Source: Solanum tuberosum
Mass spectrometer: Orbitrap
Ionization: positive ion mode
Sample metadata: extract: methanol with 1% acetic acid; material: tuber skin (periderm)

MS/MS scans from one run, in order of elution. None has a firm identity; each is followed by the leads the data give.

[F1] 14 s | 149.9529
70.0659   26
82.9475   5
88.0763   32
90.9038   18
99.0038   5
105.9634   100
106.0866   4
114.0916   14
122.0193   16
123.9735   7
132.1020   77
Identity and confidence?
Precursor loses CO2 to 105.9634.

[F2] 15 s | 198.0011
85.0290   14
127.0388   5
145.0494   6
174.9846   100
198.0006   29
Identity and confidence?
Likely iron adduct ion: FeC10H8N+. (p = 0.78)

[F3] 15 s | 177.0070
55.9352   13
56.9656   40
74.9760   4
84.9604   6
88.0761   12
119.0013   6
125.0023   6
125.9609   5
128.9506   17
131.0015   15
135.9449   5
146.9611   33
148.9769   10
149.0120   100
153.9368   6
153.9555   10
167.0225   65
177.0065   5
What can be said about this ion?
Reads as metal adduct ion. (p = 0.85)

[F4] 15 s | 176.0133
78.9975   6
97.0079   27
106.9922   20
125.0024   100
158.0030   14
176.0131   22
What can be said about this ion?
Ranked ion formulas (unconfirmed): C4H6N3O3S+ (78% of fragment height). Precursor loses H2O to 158.0030.

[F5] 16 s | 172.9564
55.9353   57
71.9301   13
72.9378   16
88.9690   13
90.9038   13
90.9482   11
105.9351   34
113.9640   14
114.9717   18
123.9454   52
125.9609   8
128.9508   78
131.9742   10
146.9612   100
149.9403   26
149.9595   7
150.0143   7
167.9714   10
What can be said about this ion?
Reads as inorganic or metal-containing ion. (p = 0.80)

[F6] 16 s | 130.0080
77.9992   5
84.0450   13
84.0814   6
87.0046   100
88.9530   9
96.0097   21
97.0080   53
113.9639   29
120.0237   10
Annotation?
No annotation.

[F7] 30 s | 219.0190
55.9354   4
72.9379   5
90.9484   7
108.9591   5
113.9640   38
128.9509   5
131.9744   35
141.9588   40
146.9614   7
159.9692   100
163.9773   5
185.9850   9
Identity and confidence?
Reads as inorganic or metal-containing ion. (p = 0.80)

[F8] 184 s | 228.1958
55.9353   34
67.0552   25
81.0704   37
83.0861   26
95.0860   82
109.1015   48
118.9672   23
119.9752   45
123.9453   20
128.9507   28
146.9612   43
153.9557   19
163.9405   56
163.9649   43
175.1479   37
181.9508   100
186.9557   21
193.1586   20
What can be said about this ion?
Ion formula C13H26NO2+; adduct and structure open. This scan alone may not settle the call. Much of the strong signal is not assigned to this ion.

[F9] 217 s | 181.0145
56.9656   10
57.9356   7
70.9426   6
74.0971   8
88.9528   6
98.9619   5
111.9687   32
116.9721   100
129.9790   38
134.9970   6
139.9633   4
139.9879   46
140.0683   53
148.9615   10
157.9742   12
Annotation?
Reads as inorganic or metal-containing ion. (p = 0.80)

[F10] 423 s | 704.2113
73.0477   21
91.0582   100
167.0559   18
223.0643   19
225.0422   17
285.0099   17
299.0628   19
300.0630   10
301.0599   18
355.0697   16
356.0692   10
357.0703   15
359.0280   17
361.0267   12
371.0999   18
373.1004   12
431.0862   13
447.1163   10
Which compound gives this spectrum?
Reads as siloxane background ion. (p = 0.95)

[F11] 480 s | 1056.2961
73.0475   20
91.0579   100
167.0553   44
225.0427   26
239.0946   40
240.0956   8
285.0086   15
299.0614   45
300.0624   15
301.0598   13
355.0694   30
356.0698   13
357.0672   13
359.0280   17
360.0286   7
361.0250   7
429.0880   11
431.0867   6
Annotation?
Reads as siloxane background ion. (p = 0.95)

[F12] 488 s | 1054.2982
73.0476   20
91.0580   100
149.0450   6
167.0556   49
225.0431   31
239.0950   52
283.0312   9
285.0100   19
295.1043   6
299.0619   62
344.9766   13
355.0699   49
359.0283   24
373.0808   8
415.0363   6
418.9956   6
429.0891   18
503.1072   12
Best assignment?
Reads as siloxane background ion. (p = 0.95)

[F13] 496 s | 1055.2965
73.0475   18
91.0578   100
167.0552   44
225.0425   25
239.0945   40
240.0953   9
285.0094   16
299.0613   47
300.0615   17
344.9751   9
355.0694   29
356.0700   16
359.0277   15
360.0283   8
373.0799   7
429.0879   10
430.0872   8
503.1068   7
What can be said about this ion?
Reads as siloxane background ion. (p = 0.95)

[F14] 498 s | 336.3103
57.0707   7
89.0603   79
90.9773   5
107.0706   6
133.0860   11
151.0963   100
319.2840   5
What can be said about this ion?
Tentatively Triethylene Glycol Monododecyl Ether, CCCCCCCCCCCCOCCOCCOCCO or a related isomer (C18H38O4, [M+NH4]+). Class: Organooxygen compounds. (p = 0.68).
Peak formulas, by exact mass: 57.0707 C4H9+; 107.0706 C4H11O3+; 151.0963 C6H15O4+; 319.2840 C18H39O4+
Ranked candidates for C18H38O4 [M+NH4]+: Triethylene Glycol Monododecyl Ether, CCCCCCCCCCCCOCCOCCOCCO (68%); 2-[2-(2-dodecan-2-yloxyethoxy)ethoxy]ethanol, CCCCCCCCCCC(C)OCCOCCOCCO (5%); 2-[2-(2-dodecan-3-yloxyethoxy)ethoxy]ethanol, CCCCCCCCCC(CC)OCCOCCOCCO (4%); not listed (23%)

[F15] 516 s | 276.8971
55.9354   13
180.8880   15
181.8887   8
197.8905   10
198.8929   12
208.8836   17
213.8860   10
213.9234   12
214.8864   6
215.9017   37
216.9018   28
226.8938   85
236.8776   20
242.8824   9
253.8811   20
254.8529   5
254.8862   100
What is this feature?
Reads as inorganic or metal-containing ion. (p = 0.65)

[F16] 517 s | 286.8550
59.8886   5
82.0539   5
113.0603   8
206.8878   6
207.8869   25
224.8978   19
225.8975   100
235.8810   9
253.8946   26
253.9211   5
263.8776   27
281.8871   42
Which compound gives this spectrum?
Reads as inorganic or metal-containing ion. (p = 0.65)
